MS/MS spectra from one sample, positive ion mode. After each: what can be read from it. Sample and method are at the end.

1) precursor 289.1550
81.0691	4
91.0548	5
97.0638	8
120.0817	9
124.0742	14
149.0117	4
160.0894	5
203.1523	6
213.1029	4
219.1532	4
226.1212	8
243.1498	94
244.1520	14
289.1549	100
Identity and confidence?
Precursor loses CH2O2 to 243.1498. Candidate ion formulas, none certain: C16H21N2O3+ (28% of fragment height). Top candidate: [M+H]+ of C16H20N2O3. If C16H21N2O3+: fragment formulas: 243.1498 C15H19N2O+, 213.1029 C13H13N2O+, 97.0638 C6H9O+, 91.0548 C7H7+, 81.0691 C6H9+. Eluted at 3.6 min.

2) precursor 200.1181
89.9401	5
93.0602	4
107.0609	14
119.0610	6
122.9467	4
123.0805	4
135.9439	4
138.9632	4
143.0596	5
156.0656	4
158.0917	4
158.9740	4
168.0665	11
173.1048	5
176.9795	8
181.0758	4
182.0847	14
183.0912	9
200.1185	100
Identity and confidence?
Likely formula C12H13N3 ([M+H]+, ion C12H14N3+). Eluted at 4.8 min.

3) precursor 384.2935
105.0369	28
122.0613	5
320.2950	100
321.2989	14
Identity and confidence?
Candidate ion formulas, none certain: C22H42NO2S+ (50% of fragment height). Eluted at 7.6 min.

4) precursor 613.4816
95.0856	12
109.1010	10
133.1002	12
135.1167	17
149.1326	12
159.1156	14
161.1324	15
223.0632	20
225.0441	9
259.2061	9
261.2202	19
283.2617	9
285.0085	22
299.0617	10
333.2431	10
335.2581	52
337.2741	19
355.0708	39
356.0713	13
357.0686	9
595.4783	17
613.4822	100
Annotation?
Likely formula C39H64O5 ([M+H]+, ion C39H65O5+). Eluted at 9.6 min.

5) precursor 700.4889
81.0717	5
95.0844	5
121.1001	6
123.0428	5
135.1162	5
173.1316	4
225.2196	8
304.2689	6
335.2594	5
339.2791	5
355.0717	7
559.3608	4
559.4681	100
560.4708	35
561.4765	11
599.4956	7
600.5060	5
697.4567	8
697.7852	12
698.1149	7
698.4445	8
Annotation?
Probably PE 31:0, C36H72NO8P, as [M+Na]+. Confidence 0.76. Eluted at 10.2 min.
Assigned peaks: 135.1162 C10H15+; 173.1316 C13H17+; 559.4681 C34H64NaO4+

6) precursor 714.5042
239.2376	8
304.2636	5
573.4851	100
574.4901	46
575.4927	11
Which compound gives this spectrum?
Composition C39H73NO8P+; not identified further. Eluted at 10.6 min.

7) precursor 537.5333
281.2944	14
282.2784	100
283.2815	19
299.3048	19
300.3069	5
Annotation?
Tentatively N-[2-(hexadecanoylamino)ethyl]hexadecanamide, CCCCCCCCCCCCCCCC(=O)NCCNC(=O)CCCCCCCCCCCCCCC or a related isomer (C34H68N2O2, [M+H]+). Class: Fatty Acyls. Confidence 0.68. Eluted at 11.9 min.
Chance of each structure for C34H68N2O2 [M+H]+: N-[2-(hexadecanoylamino)ethyl]hexadecanamide, CCCCCCCCCCCCCCCC(=O)NCCNC(=O)CCCCCCCCCCCCCCC 0.68; not listed 0.32
Assigned peaks: 281.2944 C18H37N2+; 282.2784 C18H36NO+; 299.3048 C18H39N2O+

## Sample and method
Source given for the study: food metagenome
MS platform: maXis
Preparation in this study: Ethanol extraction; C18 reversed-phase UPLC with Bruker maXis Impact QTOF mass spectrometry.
Method: C18 RP-UPLC, Bruker maXis Impact QTOF
Material: food
Extract: ethanol
Data set: ONR - Human Diet - QTOF
